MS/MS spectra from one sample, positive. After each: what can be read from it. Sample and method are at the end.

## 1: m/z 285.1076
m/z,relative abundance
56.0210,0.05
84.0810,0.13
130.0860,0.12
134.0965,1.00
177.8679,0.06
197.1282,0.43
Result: Candidate ion formulas, none certain: C12H17N2O6+ (score 0.81, explains 83%). If right, neutral C12H16N2O6, [M+H]+. Under C12H17N2O6+: main product ions: 197.1282 C10H17N2O2+, 134.0965 C9H12N+, 130.0860 C6H12NO2+, 84.0810 C5H10N+. RT 113 s.

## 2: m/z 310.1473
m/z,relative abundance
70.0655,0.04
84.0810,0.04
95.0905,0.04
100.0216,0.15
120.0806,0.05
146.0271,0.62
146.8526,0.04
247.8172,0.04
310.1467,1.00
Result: Ion formula probably C16H24NO3S+. A better scan would help confirm this. RT 115 s.
Peak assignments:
70.0655: C4H8N+
84.0810: C5H10N+
100.0216: C4H6NS+
120.0806: C8H10N+
146.0271: C5H8NO2S+
310.1467: precursor

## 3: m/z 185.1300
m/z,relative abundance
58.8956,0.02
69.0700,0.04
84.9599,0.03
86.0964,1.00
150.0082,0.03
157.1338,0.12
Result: Small ions: 157.1338 C8H17N2O+, 86.0964 C5H12N+. RT 119 s.

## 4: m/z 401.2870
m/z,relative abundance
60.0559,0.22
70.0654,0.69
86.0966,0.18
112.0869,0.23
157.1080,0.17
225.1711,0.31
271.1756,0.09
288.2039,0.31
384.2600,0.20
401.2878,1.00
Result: Tentatively Arg-Ile-Ile, CCC(C)C(NC(=O)C(NC(=O)C(N)CCCN=C(N)N)C(C)CC)C(=O)O or a related isomer (C18H36N6O4, [M+H]+). Class: Polypeptides. RT 121 s.
Structure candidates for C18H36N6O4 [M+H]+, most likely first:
Arg-Ile-Ile, CCC(C)C(NC(=O)C(NC(=O)C(N)CCCN=C(N)N)C(C)CC)C(=O)O (11%)
Arg-Leu-Leu, CC(C)CC(NC(=O)C(CC(C)C)NC(=O)C(N)CCCN=C(N)N)C(=O)O (5%)
Arg-Leu-Ile, CCC(C)C(NC(=O)C(CC(C)C)NC(=O)C(N)CCCN=C(N)N)C(=O)O (4%)
none of these (80%)
Peak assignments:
70.0654: C4H8N+
86.0966: C5H12N+
112.0869: C5H10N3+
157.1080: C6H13N4O+
225.1711: C11H21N4O+
271.1756: C12H23N4O3+
288.2039: C12H26N5O3+
384.2600: C18H34N5O4+ (NH3 lost)
401.2878: precursor

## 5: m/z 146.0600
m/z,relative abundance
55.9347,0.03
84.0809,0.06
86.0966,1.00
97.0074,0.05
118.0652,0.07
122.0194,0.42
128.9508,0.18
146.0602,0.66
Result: Ion formula probably C9H8NO+. Some main peaks are unassigned, so the spectrum may be mixed. RT 123 s.

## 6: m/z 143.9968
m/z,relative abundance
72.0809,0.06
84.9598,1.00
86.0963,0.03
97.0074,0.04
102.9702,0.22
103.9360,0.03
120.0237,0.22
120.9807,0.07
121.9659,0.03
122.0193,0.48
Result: Reads as inorganic or metal-containing ion. A better scan would help confirm this. RT 125 s.

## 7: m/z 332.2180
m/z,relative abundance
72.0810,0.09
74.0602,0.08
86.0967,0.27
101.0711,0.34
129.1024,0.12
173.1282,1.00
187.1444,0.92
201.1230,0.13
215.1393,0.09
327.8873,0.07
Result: C15H30N3O5+; most likely C15H29N3O5 as [M+H]+. No structure assigned. RT 127 s.
Structure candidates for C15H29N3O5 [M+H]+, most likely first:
Thr-Val-Leu, CC(C)CC(NC(=O)C(NC(=O)C(N)C(C)O)C(C)C)C(=O)O (20%)
Thr-Val-Ile, CCC(C)C(NC(=O)C(NC(=O)C(N)C(C)O)C(C)C)C(=O)O (14%)
none of these (66%)
Peak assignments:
72.0810: C4H10N+
74.0602: C3H8NO+
86.0967: C5H12N+
101.0711: C4H9N2O+
129.1024: C6H13N2O+
173.1282: C8H17N2O2+
187.1444: C9H19N2O2+
201.1230: C9H17N2O3+
215.1393: C10H19N2O3+

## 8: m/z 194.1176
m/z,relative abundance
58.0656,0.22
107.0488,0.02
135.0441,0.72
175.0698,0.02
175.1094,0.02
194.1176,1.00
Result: Tentatively (4-carboxyphenyl)methyl-trimethylazanium, C[N+](C)(C)Cc1ccc(C(=O)O)cc1 (C11H16NO2, [M]+). RT 127 s.
Structure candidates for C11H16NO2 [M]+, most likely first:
(4-carboxyphenyl)methyl-trimethylazanium, C[N+](C)(C)Cc1ccc(C(=O)O)cc1 (58%)
(3-carboxyphenyl)methyl-trimethylazanium, C[N+](C)(C)Cc1cccc(C(=O)O)c1 (6%)
none of these (36%)
Peak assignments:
58.0656: C3H8N+
135.0441: C8H7O2+ (C3H9N lost)
194.1176: precursor

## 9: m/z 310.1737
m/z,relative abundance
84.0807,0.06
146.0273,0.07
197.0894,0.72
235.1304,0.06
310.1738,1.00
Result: Ion formula probably C13H25N3NaO4+. RT 129 s.
Structure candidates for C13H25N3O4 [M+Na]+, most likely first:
Ile-Val-Gly, CCC(C)C(N)C(=O)NC(C(=O)NCC(=O)O)C(C)C (7%)
CCC(C)C(N)C(=O)NC(C)C(=O)NC(C)C(=O)OC (in silico) (6%)
none of these (87%)
Peak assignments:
84.0807: C5H10N+
197.0894: C7H14N2NaO3+
235.1304: C12H20NaO3+ (CH5N3O lost)
310.1738: precursor

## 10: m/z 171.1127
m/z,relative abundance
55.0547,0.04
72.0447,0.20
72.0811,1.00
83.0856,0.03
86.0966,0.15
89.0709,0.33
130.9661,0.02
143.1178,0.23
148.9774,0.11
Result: C8H15N2O2+; most likely C8H14N2O2 as [M+H]+. No structure assigned. Class: Carboxylic acids and derivatives. RT 129 s.
Structure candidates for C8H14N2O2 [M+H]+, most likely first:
2-methyl-5-propan-2-yl-2,5-dihydropyrazine-3,6-diol, CC1N=C(O)C(C(C)C)N=C1O (29%)
none of these (71%)
Peak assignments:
55.0547: C4H7+
72.0447: C3H6NO+ (C5H9NO lost)
72.0811: C4H10N+ (C4H5NO2 lost)
86.0966: C5H12N+ (C3H3NO2 lost)
89.0709: C3H9N2O+ (C5H6O lost)
143.1178: C7H15N2O+ (CO lost)

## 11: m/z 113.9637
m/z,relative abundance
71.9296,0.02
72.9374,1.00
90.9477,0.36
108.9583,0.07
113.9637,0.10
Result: Likely iron adduct ion: FeC2H4NO+. RT 130 s.

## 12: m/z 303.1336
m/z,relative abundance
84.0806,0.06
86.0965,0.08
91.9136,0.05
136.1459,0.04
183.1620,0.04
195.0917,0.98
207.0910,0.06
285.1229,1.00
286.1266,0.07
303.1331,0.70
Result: Tentatively Aspergillspin B, OCC(O)C(O)CC(O)c1nccc2c1[nH]c1ccccc12 (C16H18N2O4, [M+H]+). Class: Harmala alkaloids. RT 131 s.
Structure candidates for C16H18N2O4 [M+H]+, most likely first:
Aspergillspin B, OCC(O)C(O)CC(O)c1nccc2c1[nH]c1ccccc12 (59%)
none of these (41%)
Peak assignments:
84.0806: C5H10N+
86.0965: C5H12N+
195.0917: C13H11N2+
207.0910: C14H11N2+ (C2H8O4 lost)
285.1229: C16H17N2O3+ (H2O lost)
303.1331: precursor

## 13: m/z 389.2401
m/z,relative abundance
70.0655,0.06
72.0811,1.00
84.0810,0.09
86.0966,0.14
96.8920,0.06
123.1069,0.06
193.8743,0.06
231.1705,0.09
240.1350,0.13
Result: Small ions: 86.0966 C5H12N+, 84.0810 C5H10N+, 72.0811 C4H10N+, 70.0655 C4H8N+. RT 132 s.

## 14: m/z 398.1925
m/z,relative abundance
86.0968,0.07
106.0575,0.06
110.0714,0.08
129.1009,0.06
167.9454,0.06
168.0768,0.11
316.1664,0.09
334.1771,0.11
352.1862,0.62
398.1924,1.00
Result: Losses from the precursor: CH2O2 + H2O to 334.1771. Small ions: 168.0768 C7H10N3O2+, 110.0714 C5H8N3+, 86.0968 C5H12N+. Candidate ion formulas, none certain: C18H28N3O7+ (score 0.19, explains 54%). RT 136 s.

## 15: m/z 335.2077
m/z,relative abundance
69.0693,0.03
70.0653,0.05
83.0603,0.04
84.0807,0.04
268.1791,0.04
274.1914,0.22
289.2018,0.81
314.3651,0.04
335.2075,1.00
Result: Losses from the precursor: CH2O2 to 289.2018. Candidate ion formulas, none certain: C17H27N4O3+ (score 0.88, explains 92%). If right, neutral C17H26N4O3, [M+H]+. Under C17H27N4O3+: assigned ions: 289.2018 C16H25N4O+, 274.1914 C16H24N3O+, 84.0807 C5H10N+, 83.0603 C4H7N2+, 70.0653 C4H8N+, 69.0693 C5H9+. RT 138 s.

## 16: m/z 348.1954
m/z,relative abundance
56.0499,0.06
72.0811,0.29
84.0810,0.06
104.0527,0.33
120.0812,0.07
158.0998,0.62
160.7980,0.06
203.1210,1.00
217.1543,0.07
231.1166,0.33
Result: Tentatively Met-Val-Val, CSCCC(N)C(=O)NC(C(=O)NC(C(=O)O)C(C)C)C(C)C or a related isomer (C15H29N3O4S, [M+H]+). Class: Carboxylic acids and derivatives. RT 139 s.
Structure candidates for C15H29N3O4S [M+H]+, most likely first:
Met-Val-Val, CSCCC(N)C(=O)NC(C(=O)NC(C(=O)O)C(C)C)C(C)C (64%)
none of these (36%)
Peak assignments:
56.0499: C3H6N+
72.0811: C4H10N+
84.0810: C5H10N+
104.0527: C4H10NS+
120.0812: C8H10N+
158.0998: C8H16NS+
203.1210: C9H19N2OS+
217.1543: C10H21N2O3+
231.1166: C10H19N2O2S+

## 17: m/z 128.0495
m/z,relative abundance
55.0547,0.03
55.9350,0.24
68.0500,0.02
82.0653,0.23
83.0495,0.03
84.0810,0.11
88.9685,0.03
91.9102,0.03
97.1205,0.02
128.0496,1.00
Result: Ion formula C9H6N+; adduct and structure open. This ion alone may not settle the call. RT 139 s.

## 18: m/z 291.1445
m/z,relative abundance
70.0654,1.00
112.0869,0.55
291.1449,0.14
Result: Ion formula probably C14H19N4O3+. A better scan would help confirm this. RT 141 s.
Peak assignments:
70.0654: C4H8N+
112.0869: C5H10N3+
291.1449: precursor

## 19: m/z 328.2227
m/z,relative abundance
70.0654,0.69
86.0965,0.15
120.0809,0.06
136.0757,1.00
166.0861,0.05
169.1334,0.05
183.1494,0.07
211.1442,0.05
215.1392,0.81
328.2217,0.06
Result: Tentatively Ile-Pro-Val, CCC(C)C(N)C(=O)N1CCCC1C(=O)NC(C(=O)O)C(C)C or a related isomer (C16H29N3O4, [M+H]+). RT 144 s.
Peak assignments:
70.0654: C4H8N+
86.0965: C5H12N+
120.0809: C8H10N+
136.0757: C8H10NO+
166.0861: C9H12NO2+
169.1334: C9H17N2O+
183.1494: C10H19N2O+
211.1442: C11H19N2O2+
215.1392: C10H19N2O3+
328.2217: precursor

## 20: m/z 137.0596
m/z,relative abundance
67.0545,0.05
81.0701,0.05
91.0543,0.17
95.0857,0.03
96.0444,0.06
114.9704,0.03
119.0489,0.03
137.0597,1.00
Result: Tentatively Phenylacetic acid, O=C(O)Cc1ccccc1 (C8H8O2, [M+H]+). RT 144 s.
Structure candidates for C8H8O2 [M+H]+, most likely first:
Phenylacetic acid, O=C(O)Cc1ccccc1 (60%)
2'-Hydroxyacetophenone, CC(=O)c1ccccc1O (3%)
none of these (37%)
Peak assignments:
67.0545: C5H7+ (C3H2O2 lost)
81.0701: C6H9+ (C2O2 lost)
91.0543: C7H7+ (CH2O2 lost)
119.0489: C8H7O+ (H2O lost)
137.0597: precursor

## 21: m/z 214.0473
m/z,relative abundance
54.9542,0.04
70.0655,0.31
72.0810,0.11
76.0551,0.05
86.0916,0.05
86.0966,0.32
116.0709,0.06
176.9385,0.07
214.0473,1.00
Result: Ion formula probably C10H9NNaO3+. This ion alone may not settle the call. RT 145 s.

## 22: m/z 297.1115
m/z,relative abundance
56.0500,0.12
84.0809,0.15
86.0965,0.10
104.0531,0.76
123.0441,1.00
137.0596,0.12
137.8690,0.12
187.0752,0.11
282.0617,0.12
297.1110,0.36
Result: Small ions: 123.0441 C7H7O2+, 86.0965 C5H12N+, 84.0809 C5H10N+, 56.0500 C3H6N+. Candidate ion formulas, none certain: C10H21N2O6S+ (score 0.09, explains 67%). RT 146 s.

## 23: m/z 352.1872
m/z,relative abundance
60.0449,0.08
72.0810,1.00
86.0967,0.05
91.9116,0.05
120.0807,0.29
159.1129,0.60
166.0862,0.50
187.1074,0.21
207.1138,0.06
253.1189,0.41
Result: [M+H]+ of C17H25N3O5; probably Val-Ser-Phe, CC(C)C(N)C(=O)NC(CO)C(=O)NC(Cc1ccccc1)C(=O)O or a near isomer. Class: Polypeptides. RT 150 s.
Structure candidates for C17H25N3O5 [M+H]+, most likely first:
Val-Ser-Phe, CC(C)C(N)C(=O)NC(CO)C(=O)NC(Cc1ccccc1)C(=O)O (74%)
none of these (26%)
Peak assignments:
60.0449: C2H6NO+
72.0810: C4H10N+
86.0967: C5H12N+
120.0807: C8H10N+
159.1129: C7H15N2O2+
166.0862: C9H12NO2+
187.1074: C8H15N2O3+
253.1189: C12H17N2O4+ (C5H9NO lost)

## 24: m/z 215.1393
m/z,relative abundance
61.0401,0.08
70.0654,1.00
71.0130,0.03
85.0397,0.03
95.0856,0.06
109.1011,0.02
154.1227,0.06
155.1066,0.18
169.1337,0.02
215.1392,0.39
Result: Tentatively H-Pro-Val-OH, CC(C)C(NC(=O)C1CCCN1)C(=O)O or a related isomer (C10H18N2O3, [M+H]+). Class: Carboxylic acids and derivatives. A better scan would help confirm this. RT 152 s.
Structure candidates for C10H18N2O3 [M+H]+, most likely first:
H-Pro-Val-OH, CC(C)C(NC(=O)C1CCCN1)C(=O)O (68%)
none of these (32%)
Peak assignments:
70.0654: C4H8N+
95.0856: C7H11+
154.1227: C9H16NO+ (CH3NO2 lost)
155.1066: C9H15O2+ (CH4N2O lost)
215.1392: precursor

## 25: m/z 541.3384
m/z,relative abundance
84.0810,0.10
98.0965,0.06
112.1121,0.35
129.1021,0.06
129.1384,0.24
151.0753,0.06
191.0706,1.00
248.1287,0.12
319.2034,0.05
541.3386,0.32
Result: C30H45N4O5+; most likely C30H44N4O5 as [M+H]+. No structure assigned. RT 153 s.
Peak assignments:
84.0810: C5H10N+
98.0965: C6H12N+
112.1121: C7H14N+
129.1021: C6H13N2O+
129.1384: C7H17N2+
151.0753: C9H11O2+
191.0706: C11H11O3+
248.1287: C14H18NO3+
541.3386: precursor

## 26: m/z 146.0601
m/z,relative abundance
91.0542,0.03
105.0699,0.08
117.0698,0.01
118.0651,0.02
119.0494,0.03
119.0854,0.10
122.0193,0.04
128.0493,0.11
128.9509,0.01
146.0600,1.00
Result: Ion formula C9H8NO+; adduct and structure open. RT 157 s.

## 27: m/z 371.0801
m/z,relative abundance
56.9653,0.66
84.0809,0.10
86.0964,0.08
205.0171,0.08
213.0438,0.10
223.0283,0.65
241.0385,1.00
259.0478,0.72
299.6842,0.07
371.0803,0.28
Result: Reads as metal adduct ion. A better scan would help confirm this. RT 159 s.

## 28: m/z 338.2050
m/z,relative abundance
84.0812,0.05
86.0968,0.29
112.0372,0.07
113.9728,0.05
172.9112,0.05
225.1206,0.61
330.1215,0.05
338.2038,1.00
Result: C15H29N3NaO4+; most likely C15H29N3O4 as [M+Na]+. No structure assigned. This ion alone may not settle the call. RT 160 s.
Peak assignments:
84.0812: C5H10N+
86.0968: C5H12N+
112.0372: C3H7NNaO2+
225.1206: C9H18N2NaO3+
338.2038: precursor

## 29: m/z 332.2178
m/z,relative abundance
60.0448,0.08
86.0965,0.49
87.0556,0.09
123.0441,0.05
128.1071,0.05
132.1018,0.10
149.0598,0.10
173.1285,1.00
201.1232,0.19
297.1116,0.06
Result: Tentatively Ser-Ile-Leu, CCC(C)C(NC(=O)C(N)CO)C(=O)NC(CC(C)C)C(=O)O or a related isomer (C15H29N3O5, [M+H]+). Class: Carboxylic acids and derivatives. RT 160 s.
Structure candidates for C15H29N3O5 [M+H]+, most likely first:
Ser-Ile-Ile, CCC(C)C(NC(=O)C(NC(=O)C(N)CO)C(C)CC)C(=O)O (16%)
Ser-Ile-Leu, CCC(C)C(NC(=O)C(N)CO)C(=O)NC(CC(C)C)C(=O)O (10%)
Ser-Leu-Leu, CC(C)CC(NC(=O)C(CC(C)C)NC(=O)C(N)CO)C(=O)O (4%)
Ser-Leu-Ile, CCC(C)C(NC(=O)C(CC(C)C)NC(=O)C(N)CO)C(=O)O (4%)
none of these (66%)
Peak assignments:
60.0448: C2H6NO+
86.0965: C5H12N+
87.0556: C3H7N2O+
123.0441: C7H7O2+
128.1071: C7H14NO+
132.1018: C6H14NO2+
149.0598: C9H9O2+
173.1285: C8H17N2O2+
201.1232: C9H17N2O3+

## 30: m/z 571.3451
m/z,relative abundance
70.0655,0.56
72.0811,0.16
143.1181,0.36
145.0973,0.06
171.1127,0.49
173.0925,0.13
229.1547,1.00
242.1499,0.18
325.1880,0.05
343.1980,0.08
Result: C26H47N6O8+; most likely C26H46N6O8 as [M+H]+. No structure assigned. RT 162 s.
Peak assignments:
70.0655: C4H8N+
72.0811: C4H10N+
143.1181: C7H15N2O+
145.0973: C6H13N2O2+
171.1127: C8H15N2O2+
173.0925: C7H13N2O3+
229.1547: C11H21N2O3+
242.1499: C11H20N3O3+
343.1980: C15H27N4O5+

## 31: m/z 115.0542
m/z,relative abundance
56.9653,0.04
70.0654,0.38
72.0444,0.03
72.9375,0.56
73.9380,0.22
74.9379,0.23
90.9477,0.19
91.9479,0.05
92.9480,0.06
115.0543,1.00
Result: Unknown. RT 165 s.

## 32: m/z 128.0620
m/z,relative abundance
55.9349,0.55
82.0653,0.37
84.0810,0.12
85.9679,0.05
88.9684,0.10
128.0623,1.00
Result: Reads as inorganic or metal-containing ion. A better scan would help confirm this. RT 165 s.

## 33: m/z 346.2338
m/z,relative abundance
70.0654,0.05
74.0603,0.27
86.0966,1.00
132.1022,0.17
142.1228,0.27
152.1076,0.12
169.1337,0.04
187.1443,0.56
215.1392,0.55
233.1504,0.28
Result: Tentatively Thr-Leu-Ile, CCC(C)C(NC(=O)C(CC(C)C)NC(=O)C(N)C(C)O)C(=O)O or a related isomer (C16H31N3O5, [M+H]+). Class: Polypeptides. RT 166 s.
Structure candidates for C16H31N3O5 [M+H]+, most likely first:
Thr-Ile-Ile, CCC(C)C(NC(=O)C(NC(=O)C(N)C(C)O)C(C)CC)C(=O)O (13%)
Thr-Ile-Leu, CCC(C)C(NC(=O)C(N)C(C)O)C(=O)NC(CC(C)C)C(=O)O (7%)
Thr-Leu-Ile, CCC(C)C(NC(=O)C(CC(C)C)NC(=O)C(N)C(C)O)C(=O)O (5%)
none of these (75%)
Peak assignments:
70.0654: C4H8N+
74.0603: C3H8NO+
86.0966: C5H12N+
132.1022: C6H14NO2+
142.1228: C8H16NO+
152.1076: C9H14NO+
169.1337: C9H17N2O+
187.1443: C9H19N2O2+
215.1392: C10H19N2O3+
233.1504: C10H21N2O4+

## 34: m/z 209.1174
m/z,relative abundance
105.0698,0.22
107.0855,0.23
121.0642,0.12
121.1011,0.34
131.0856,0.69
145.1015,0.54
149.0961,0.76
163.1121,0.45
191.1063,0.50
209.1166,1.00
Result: Tentatively 12-hydroxyjasmonic acid, O=C(O)CC1CCC(=O)C1CC=CCCO or a related isomer (C12H18O4, [M+H-H2O]+). RT 167 s.
Structure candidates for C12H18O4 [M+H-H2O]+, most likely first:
12-hydroxyjasmonic acid, O=C(O)CC1CCC(=O)C1CC=CCCO (22%)
4'-hydroxyjasmonic acid, CC(O)C=CCC1C(=O)CCC1CC(=O)O (6%)
none of these (72%)
Peak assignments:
105.0698: C8H9+
107.0855: C8H11+
121.0642: C8H9O+ (C4H8O2 lost)
121.1011: C9H13+ (C3H4O3 lost)
131.0856: C10H11+ (C2H6O3 lost)
145.1015: C11H13+ (CH2O2 + H2O lost)
149.0961: C10H13O+ (C2H4O2 lost)
163.1121: C11H15O+ (CH2O2 lost)
191.1063: C12H15O2+ (H2O lost)
209.1166: precursor

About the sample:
Organism or sample type: Mus musculus
Instrument: Q Exactive
Preparation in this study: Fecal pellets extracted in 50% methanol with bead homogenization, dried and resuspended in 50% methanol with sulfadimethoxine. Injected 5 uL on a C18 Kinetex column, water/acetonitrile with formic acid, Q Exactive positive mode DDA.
Latitude and longitude as deposited: 40.10 N, 107.25 W
Social defeat: SHC
Method: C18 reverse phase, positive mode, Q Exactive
Time: day 62
Treatment: vehicle (borate-buffered saline)
Material: feces
Setting: chronic disruption of rhythms
Strain: C57BL/6N
Dataset: ONR Primary - Stool
Keywords: GNPS, stool, sleep, metabolomics
